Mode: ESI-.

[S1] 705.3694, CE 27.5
59.014 = 35 | 71.014 = 30 | 83.050 = 55 "C5H7O-" | 88.988 = 33 | 93.034 = 24 | 163.113 = 51 "C11H15O-" | 165.128 = 27 | 191.056 = 93 "C7H11O6-" | 209.118 = 1000 "C12H17O3-" | 227.129 = 112 "C12H19O4-" | 253.093 = 58 "C9H17O8-" | 339.051 = 91 "C18H11O7-" | 483.310 = 28 | 513.104 = 108
Interpretation: Ion formula probably C34H57O15-. Confidence 0.51.

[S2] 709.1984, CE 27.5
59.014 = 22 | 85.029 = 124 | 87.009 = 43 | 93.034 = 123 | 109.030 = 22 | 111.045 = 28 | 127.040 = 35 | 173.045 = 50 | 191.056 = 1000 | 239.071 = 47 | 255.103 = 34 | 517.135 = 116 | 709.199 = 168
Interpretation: Candidate ion formulas, none certain: C32H37O18-, score 0.79. The first would be C32H38O18 as [M-H]-. If C32H37O18-: fragment formulas: 517.135 C25H25O12-, 239.071 C15H11O3-, 191.056 C7H11O6-, 173.045 C7H9O5-, 93.034 C6H5O-, 87.009 C3H3O3-, 85.029 C4H5O2-. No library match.

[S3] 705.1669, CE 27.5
85.030 = 78 "C4H5O2-" | 93.034 = 115 "C6H5O-" | 191.056 = 523 "C7H11O6-" | 229.014 = 367 | 249.055 = 68 "C16H9O3-" | 265.051 = 70 "C16H9O4-" | 267.066 = 160 "C16H11O4-" | 277.050 = 75 "C17H9O4-" | 293.046 = 125 "C17H9O5-" | 295.061 = 214 "C17H11O5-" | 321.040 = 235 | 339.051 = 843 "C18H11O7-" | 513.104 = 1000 "C25H21O12- (C7H12O6 lost)" | 705.163 = 74 "precursor"
Interpretation: C32H33O18-; most likely C32H34O18 as [M-H]-. No structure assigned. Confidence 0.80.
Possible structures for C32H34O18 [M-H]- (probability): O=C(OC1CC(O)(C(=O)O)CC(O)C1O)C1=Cc2cc(O)c(O)cc2C(c2ccc(O)c(O)c2)C1C(=O)OC1CC(O)(C(=O)O)CC(O)C1O: 0.10; O=C(C=Cc1ccc(OC(=Cc2ccc(O)c(O)c2)C(=O)OC2CC(O)(C(=O)O)CC(O)C2O)c(O)c1)OC1CC(O)(C(=O)O)CC(O)C1O (in silico): 0.04; O=C(C=Cc1cc(O)c2c(c1)C(C(=O)OC1CC(O)(C(=O)O)CC(O)C1O)C(c1ccc(O)c(O)c1)O2)OC1CC(O)(C(=O)O)CC(O)C1O: 0.04; none of these: 0.82

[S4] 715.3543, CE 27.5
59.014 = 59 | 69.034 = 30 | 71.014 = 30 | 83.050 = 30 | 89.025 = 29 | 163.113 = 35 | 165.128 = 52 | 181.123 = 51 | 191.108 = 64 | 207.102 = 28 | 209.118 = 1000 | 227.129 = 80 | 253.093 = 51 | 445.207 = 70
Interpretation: Candidate ion formulas, none certain: C35H55O15-, score 0.75; C36H51N4O11-, score 0.20. If C35H55O15-: peaks explained: 445.207 C21H33O10-, 253.093 C9H17O8-, 227.129 C12H19O4-, 209.118 C12H17O3-, 191.108 C12H15O2-, 181.123 C11H17O2-, 165.128 C11H17O-, 59.014 C2H3O2-. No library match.

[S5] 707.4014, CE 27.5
59.014 = 564 "C2H3O2-" | 61.988 = 119 | 71.014 = 52 "C3H3O2-" | 85.029 = 57 "C4H5O2-" | 93.035 = 81 "C6H5O-" | 135.045 = 157 "C8H7O2-" | 137.024 = 64 "C7H5O3-" | 151.004 = 41 | 191.056 = 461 "C7H11O6-" | 395.297 = 42 | 423.325 = 38 | 441.340 = 128 | 485.327 = 1000 "C30H45O5-" | 515.112 = 51
Interpretation: Ion formula probably C38H59O12-. Confidence 0.78.

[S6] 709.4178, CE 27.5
59.014 = 237 "C2H3O2-" | 61.988 = 21 | 116.928 = 30 | 171.102 = 20 | 191.056 = 34 | 209.119 = 60 "C12H17O3-" | 227.129 = 27 | 443.353 = 46 "C29H47O3-" | 475.342 = 40 "C29H47O5-" | 487.343 = 1000 "C30H47O5-" | 488.349 = 33 | 501.315 = 21
Interpretation: [M+CH3COO]- of C36H58O10; a weak lead is Rosamultin, CC1CCC2(C(=O)OC3OC(CO)C(O)C(O)C3O)CCC3(C)C(=CCC4C5(C)CC(O)C(O)C(C)(C)C5CCC43C)C2C1(C)O or something close to it. Class: Prenol lipids. Confidence 0.64.
Possible structures for C36H58O10 [M+CH3COO]- (probability): Pedunculoside, CC1CCC2(C(=O)OC3OC(CO)C(O)C(O)C3O)CCC3(C)C(=CCC4C5(C)CCC(O)C(C)(CO)C5CCC43C)C2C1(C)O: 0.19; Arjunglucoside II, CC1(C)CCC2(C(=O)OC3OC(CO)C(O)C(O)C3O)CCC3(C)C(=CCC4C5(C)CC(O)C(O)C(C)(CO)C5CCC43C)C2C1: 0.17; Rosamultin, CC1CCC2(C(=O)OC3OC(CO)C(O)C(O)C3O)CCC3(C)C(=CCC4C5(C)CC(O)C(O)C(C)(C)C5CCC43C)C2C1(C)O: 0.09; CC1(C)CCC2(C(=O)OC3OC(CO)C(O)C(O)C3O)CCC3(C)C(=CCC4C5(C)CC(O)C(O)C(C)(C)C5CCC43C)C2C1O: 0.06; CC1(C)CCC2(C(=O)OC3OC(CO)C(O)C(O)C3O)CCC3(C)C(=CCC4C5(C)CCC(O)C(C)(CO)C5CCC43C)C2C1O: 0.03; none of these: 0.46

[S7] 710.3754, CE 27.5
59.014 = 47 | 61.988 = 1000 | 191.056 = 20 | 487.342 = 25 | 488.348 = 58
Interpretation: Formula: undetermined. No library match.

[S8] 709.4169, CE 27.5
59.014 = 394 "C2H3O2-" | 61.988 = 36 | 191.056 = 34 | 487.343 = 1000 "C30H47O5-" | 488.346 = 32 | 649.394 = 21
Interpretation: [M+CH3COO]- of C36H58O10; a weak lead is Rosamultin, CC1CCC2(C(=O)OC3OC(CO)C(O)C(O)C3O)CCC3(C)C(=CCC4C5(C)CC(O)C(O)C(C)(C)C5CCC43C)C2C1(C)O or something close to it. Class: Prenol lipids. Confidence 0.66.
Possible structures for C36H58O10 [M+CH3COO]- (probability): Pedunculoside, CC1CCC2(C(=O)OC3OC(CO)C(O)C(O)C3O)CCC3(C)C(=CCC4C5(C)CCC(O)C(C)(CO)C5CCC43C)C2C1(C)O: 0.19; Arjunglucoside II, CC1(C)CCC2(C(=O)OC3OC(CO)C(O)C(O)C3O)CCC3(C)C(=CCC4C5(C)CC(O)C(O)C(C)(CO)C5CCC43C)C2C1: 0.17; Rosamultin, CC1CCC2(C(=O)OC3OC(CO)C(O)C(O)C3O)CCC3(C)C(=CCC4C5(C)CC(O)C(O)C(C)(C)C5CCC43C)C2C1(C)O: 0.09; CC1(C)CCC2(C(=O)OC3OC(CO)C(O)C(O)C3O)CCC3(C)C(=CCC4C5(C)CC(O)C(O)C(C)(C)C5CCC43C)C2C1O: 0.06; CC1(C)CCC2(C(=O)OC3OC(CO)C(O)C(O)C3O)CCC3(C)C(=CCC4C5(C)CCC(O)C(C)(CO)C5CCC43C)C2C1O: 0.03; none of these: 0.46

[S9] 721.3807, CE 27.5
59.014 = 366 "C2H3O2-" | 71.014 = 35 | 85.029 = 34 | 101.024 = 26 | 113.024 = 26 | 120.996 = 43 | 191.056 = 85 "C7H11O6-" | 379.264 = 78 "C26H35O2-" | 393.280 = 45 "C27H37O2-" | 395.295 = 35 | 425.306 = 533 "C28H41O3-" | 499.307 = 1000 "C30H43O6-" | 500.311 = 42 | 511.306 = 32
Interpretation: Ion formula probably C38H57O13-. Confidence 0.64.

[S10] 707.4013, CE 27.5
59.014 = 285 "C2H3O2-" | 61.988 = 27 | 191.056 = 61 "C7H11O6-" | 209.119 = 25 | 377.284 = 33 | 393.317 = 54 "C28H41O-" | 421.314 = 22 | 423.327 = 159 "C29H43O2-" | 437.307 = 23 | 439.322 = 43 "C29H43O3-" | 455.317 = 40 "C29H43O4-" | 467.317 = 46 "C30H43O4-" | 485.327 = 1000 "C30H45O5-" | 486.329 = 36
Interpretation: C38H59O12-; most likely C36H56O10 as [M+CH3COO]-. No structure assigned. Confidence 0.79.

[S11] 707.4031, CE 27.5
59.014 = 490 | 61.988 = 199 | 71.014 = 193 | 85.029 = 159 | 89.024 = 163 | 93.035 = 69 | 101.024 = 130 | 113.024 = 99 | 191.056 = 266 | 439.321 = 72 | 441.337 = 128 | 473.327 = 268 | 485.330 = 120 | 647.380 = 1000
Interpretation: Small ions: 113.024 C5H5O3-, 101.024 C4H5O3-, 93.035 C6H5O-, 89.024 C3H5O3-, 85.029 C4H5O2-, 71.014 C3H3O2-, 59.014 C2H3O2-. Commonly read as 89.024 (lactate), though other structures fit. Candidate ion formulas, none certain: C37H60N2O9P-, score 0.13. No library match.

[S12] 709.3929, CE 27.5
78.959 = 471 "O3P-" | 83.050 = 58 "C5H7O-" | 127.113 = 62 "C8H15O-" | 152.996 = 754 "C3H6O5P-" | 171.006 = 89 "C3H8O6P-" | 201.113 = 938 "C10H17O4-" | 209.118 = 890 "C12H17O3-" | 227.032 = 73 "C6H12O7P-" | 227.129 = 73 "C12H19O4-" | 253.216 = 74 "C16H29O2-" | 455.169 = 96 "C18H32O11P-" | 473.180 = 477 "C18H34O12P-" | 691.381 = 95 "C34H60O12P- (H2O lost)" | 709.393 = 1000 "precursor"
Interpretation: Ion formula probably C34H62O13P-.

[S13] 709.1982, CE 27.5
59.014 = 61 "C2H3O2-" | 85.029 = 77 "C4H5O2-" | 93.034 = 300 "C6H5O-" | 111.045 = 54 "C6H7O2-" | 121.029 = 362 "C7H5O2-" | 135.045 = 60 "C8H7O2-" | 137.024 = 52 "C7H5O3-" | 155.035 = 52 "C7H7O4-" | 173.045 = 1000 "C7H9O5-" | 181.051 = 136 "C9H9O4-" | 191.056 = 748 "C7H11O6-" | 192.059 = 77 | 353.088 = 89 "C16H17O9-" | 355.103 = 223 "C16H19O9-"
Interpretation: C32H37O18-; most likely C32H38O18 as [M-H]-. No structure assigned. Confidence 0.82.

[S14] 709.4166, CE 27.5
59.014 = 383 "C2H3O2-" | 423.327 = 43 "C29H43O2-" | 425.345 = 24 | 441.339 = 21 | 469.332 = 90 "C30H45O4-" | 487.343 = 1000 "C30H47O5-" | 488.345 = 34
Interpretation: [M+CH3COO]- of C36H58O10; a weak lead is Rosamultin, CC1CCC2(C(=O)OC3OC(CO)C(O)C(O)C3O)CCC3(C)C(=CCC4C5(C)CC(O)C(O)C(C)(C)C5CCC43C)C2C1(C)O or something close to it. Class: Prenol lipids. Confidence 0.65.
Possible structures for C36H58O10 [M+CH3COO]- (probability): Pedunculoside, CC1CCC2(C(=O)OC3OC(CO)C(O)C(O)C3O)CCC3(C)C(=CCC4C5(C)CCC(O)C(C)(CO)C5CCC43C)C2C1(C)O: 0.19; Arjunglucoside II, CC1(C)CCC2(C(=O)OC3OC(CO)C(O)C(O)C3O)CCC3(C)C(=CCC4C5(C)CC(O)C(O)C(C)(CO)C5CCC43C)C2C1: 0.17; Rosamultin, CC1CCC2(C(=O)OC3OC(CO)C(O)C(O)C3O)CCC3(C)C(=CCC4C5(C)CC(O)C(O)C(C)(C)C5CCC43C)C2C1(C)O: 0.09; CC1(C)CCC2(C(=O)OC3OC(CO)C(O)C(O)C3O)CCC3(C)C(=CCC4C5(C)CC(O)C(O)C(C)(C)C5CCC43C)C2C1O: 0.06; CC1(C)CCC2(C(=O)OC3OC(CO)C(O)C(O)C3O)CCC3(C)C(=CCC4C5(C)CCC(O)C(C)(CO)C5CCC43C)C2C1O: 0.03; none of these: 0.46

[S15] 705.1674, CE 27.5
67.019 = 66 "C4H3O-" | 85.029 = 181 "C4H5O2-" | 87.009 = 129 "C3H3O3-" | 93.034 = 395 "C6H5O-" | 111.045 = 82 "C6H7O2-" | 133.029 = 160 "C8H5O2-" | 135.045 = 68 "C8H7O2-" | 161.024 = 721 "C9H5O3-" | 173.045 = 144 "C7H9O5-" | 177.019 = 55 "C9H5O4-" | 179.035 = 62 "C9H7O4-" | 191.056 = 1000 "C7H11O6-" | 339.051 = 395 "C18H11O7-" | 513.104 = 926 "C25H21O12- (C7H12O6 lost)"
Interpretation: Ion formula probably C32H33O18-. Confidence 0.83.

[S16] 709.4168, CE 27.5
59.014 = 931 "C2H3O2-" | 61.988 = 106 | 71.014 = 139 "C3H3O2-" | 89.024 = 148 "C3H5O3-" | 101.024 = 95 "C4H5O3-" | 119.035 = 121 "C4H7O4-" | 191.056 = 166 "C7H11O6-" | 209.119 = 262 "C12H17O3-" | 425.344 = 302 "C29H45O2-" | 441.337 = 240 "C29H45O3-" | 443.353 = 879 "C29H47O3-" | 457.331 = 115 "C29H45O4-" | 475.343 = 1000 "C29H47O5-" | 487.343 = 942 "C30H47O5-"
Interpretation: Ion formula probably C38H61O12-. Class: Prenol lipids. Confidence 0.61.

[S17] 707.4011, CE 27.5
59.014 = 613 "C2H3O2-" | 85.029 = 115 "C4H5O2-" | 93.034 = 136 "C6H5O-" | 116.929 = 75 | 135.045 = 82 "C8H7O2-" | 161.024 = 59 "C9H5O3-" | 173.045 = 63 "C7H9O5-" | 191.056 = 862 "C7H11O6-" | 192.060 = 69 | 339.053 = 64 | 409.311 = 88 "C28H41O2-" | 485.327 = 1000 "C30H45O5-" | 515.109 = 80 | 545.351 = 68
Interpretation: C38H59O12-; most likely C36H56O10 as [M+CH3COO]-. No structure assigned. Confidence 0.77.

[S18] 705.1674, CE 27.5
85.029 = 142 "C4H5O2-" | 87.009 = 94 "C3H3O3-" | 93.034 = 298 "C6H5O-" | 133.029 = 140 "C8H5O2-" | 161.024 = 463 "C9H5O3-" | 173.045 = 83 "C7H9O5-" | 191.056 = 869 "C7H11O6-" | 229.014 = 121 | 267.066 = 95 "C16H11O4-" | 295.061 = 107 "C17H11O5-" | 321.039 = 99 | 339.051 = 785 "C18H11O7-" | 513.103 = 1000 "C25H21O12- (C7H12O6 lost)" | 705.166 = 180 "precursor"
Interpretation: Ion formula probably C32H33O18-. Confidence 0.83.

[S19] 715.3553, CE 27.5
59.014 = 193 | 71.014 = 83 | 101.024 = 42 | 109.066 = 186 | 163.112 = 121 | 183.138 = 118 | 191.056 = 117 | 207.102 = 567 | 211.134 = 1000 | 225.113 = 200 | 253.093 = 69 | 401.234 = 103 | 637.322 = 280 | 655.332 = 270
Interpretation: Small ions: 163.112 C11H15O-, 109.066 C7H9O-, 71.014 C3H3O2-, 59.014 C2H3O2-. Candidate ion formulas, none certain: C35H55O15-, score 0.31. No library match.

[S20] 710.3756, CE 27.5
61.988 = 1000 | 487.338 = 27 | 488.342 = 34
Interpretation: Formula: undetermined. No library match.

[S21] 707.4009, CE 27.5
59.014 = 241 "C2H3O2-" | 467.317 = 125 "C30H43O4-" | 485.327 = 1000 "C30H45O5-" | 486.330 = 50
Interpretation: C38H59O12-; most likely C36H56O10 as [M+CH3COO]-. No structure assigned. Class: Prenol lipids. Confidence 0.81.

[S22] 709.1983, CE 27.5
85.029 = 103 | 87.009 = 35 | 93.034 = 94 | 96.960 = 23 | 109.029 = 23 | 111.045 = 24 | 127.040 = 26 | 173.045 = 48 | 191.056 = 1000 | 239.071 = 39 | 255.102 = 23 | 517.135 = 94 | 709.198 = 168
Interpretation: Candidate ion formulas, none certain: C32H37O18-, score 0.81. The first would be C32H38O18 as [M-H]-. If C32H37O18-: assigned ions: 517.135 C25H25O12-, 191.056 C7H11O6-, 173.045 C7H9O5-, 93.034 C6H5O-, 85.029 C4H5O2-. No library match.

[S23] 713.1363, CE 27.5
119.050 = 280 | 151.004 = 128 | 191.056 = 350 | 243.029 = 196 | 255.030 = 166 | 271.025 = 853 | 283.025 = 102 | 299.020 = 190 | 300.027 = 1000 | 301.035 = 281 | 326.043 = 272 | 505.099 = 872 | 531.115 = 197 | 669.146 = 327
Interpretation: Losses from the precursor: CO2 to 669.146. Candidate ion formulas, none certain: C33H29O18-, score 0.55. The first would be C33H30O18 as [M-H]-. If C33H29O18-: peaks explained: 669.146 C32H29O16-, 531.115 C25H23O13-, 505.099 C23H21O13-, 301.035 C15H9O7-, 243.029 C13H7O5-, 191.056 C7H11O6-, 119.050 C8H7O-. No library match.

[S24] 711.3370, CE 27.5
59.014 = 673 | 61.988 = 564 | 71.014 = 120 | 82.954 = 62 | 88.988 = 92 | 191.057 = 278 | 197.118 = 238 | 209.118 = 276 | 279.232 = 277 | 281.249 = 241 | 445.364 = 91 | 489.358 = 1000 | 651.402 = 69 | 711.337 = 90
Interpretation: Small ions: 71.014 C3H3O2-, 59.014 C2H3O2-. Formula: undetermined. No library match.

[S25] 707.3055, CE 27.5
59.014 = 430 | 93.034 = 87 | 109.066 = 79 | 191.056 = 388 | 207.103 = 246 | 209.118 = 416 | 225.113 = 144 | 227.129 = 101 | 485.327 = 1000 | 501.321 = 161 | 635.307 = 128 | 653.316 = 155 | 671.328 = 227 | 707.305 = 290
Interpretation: Small ions: 109.066 C7H9O-, 93.034 C6H5O-, 59.014 C2H3O2-. Formula: undetermined. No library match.

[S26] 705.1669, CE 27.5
93.034 = 113 "C6H5O-" | 109.029 = 174 "C6H5O2-" | 133.029 = 163 "C8H5O2-" | 157.029 = 142 | 191.056 = 520 "C7H11O6-" | 229.014 = 1000 | 267.066 = 123 "C16H11O4-" | 293.045 = 168 "C17H9O5-" | 295.061 = 171 "C17H11O5-" | 321.040 = 140 | 339.051 = 322 "C18H11O7-" | 351.073 = 101 "C16H15O9-" | 513.104 = 545 "C25H21O12- (C7H12O6 lost)" | 705.166 = 132 "precursor"
Interpretation: Ion formula probably C32H33O18-. Confidence 0.65.

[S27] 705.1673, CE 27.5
85.029 = 85 "C4H5O2-" | 93.034 = 119 "C6H5O-" | 191.056 = 435 "C7H11O6-" | 223.076 = 65 "C15H11O2-" | 239.071 = 62 "C15H11O3-" | 251.071 = 83 "C16H11O3-" | 267.066 = 166 "C16H11O4-" | 277.050 = 52 "C17H9O4-" | 293.045 = 49 "C17H9O5-" | 295.061 = 134 "C17H11O5-" | 311.056 = 59 "C17H11O6-" | 321.040 = 129 | 339.051 = 915 "C18H11O7-" | 513.103 = 1000 "C25H21O12- (C7H12O6 lost)"
Interpretation: Ion formula probably C32H33O18-. Confidence 0.83.

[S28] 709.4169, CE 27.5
59.014 = 360 "C2H3O2-" | 469.332 = 116 "C30H45O4-" | 487.343 = 1000 "C30H47O5-" | 488.346 = 33
Interpretation: [M+CH3COO]- of C36H58O10; a weak lead is Rosamultin, CC1CCC2(C(=O)OC3OC(CO)C(O)C(O)C3O)CCC3(C)C(=CCC4C5(C)CC(O)C(O)C(C)(C)C5CCC43C)C2C1(C)O or something close to it. Class: Prenol lipids. Confidence 0.65.
Possible structures for C36H58O10 [M+CH3COO]- (probability): Pedunculoside, CC1CCC2(C(=O)OC3OC(CO)C(O)C(O)C3O)CCC3(C)C(=CCC4C5(C)CCC(O)C(C)(CO)C5CCC43C)C2C1(C)O: 0.19; Arjunglucoside II, CC1(C)CCC2(C(=O)OC3OC(CO)C(O)C(O)C3O)CCC3(C)C(=CCC4C5(C)CC(O)C(O)C(C)(CO)C5CCC43C)C2C1: 0.17; Rosamultin, CC1CCC2(C(=O)OC3OC(CO)C(O)C(O)C3O)CCC3(C)C(=CCC4C5(C)CC(O)C(O)C(C)(C)C5CCC43C)C2C1(C)O: 0.09; CC1(C)CCC2(C(=O)OC3OC(CO)C(O)C(O)C3O)CCC3(C)C(=CCC4C5(C)CC(O)C(O)C(C)(C)C5CCC43C)C2C1O: 0.06; CC1(C)CCC2(C(=O)OC3OC(CO)C(O)C(O)C3O)CCC3(C)C(=CCC4C5(C)CCC(O)C(C)(CO)C5CCC43C)C2C1O: 0.03; none of these: 0.46

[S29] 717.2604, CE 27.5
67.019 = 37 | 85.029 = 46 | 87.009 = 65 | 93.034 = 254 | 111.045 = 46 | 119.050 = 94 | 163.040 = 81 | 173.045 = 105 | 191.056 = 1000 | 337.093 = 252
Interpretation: Candidate ion formulas, none certain: C32H45O18-, score 0.89. The first would be C32H46O18 as [M-H]-. If C32H45O18-: fragment formulas: 337.093 C16H17O8-, 191.056 C7H11O6-, 173.045 C7H9O5-, 163.040 C9H7O3-, 119.050 C8H7O-, 111.045 C6H7O2-, 93.034 C6H5O-, 87.009 C3H3O3-, 85.029 C4H5O2-. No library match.

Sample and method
Source given for the study: Nerium oleander
MS platform: Q Exactive
Dataset: Reference metabolome of Nerium oleander, several tissues, redundant spectra removed
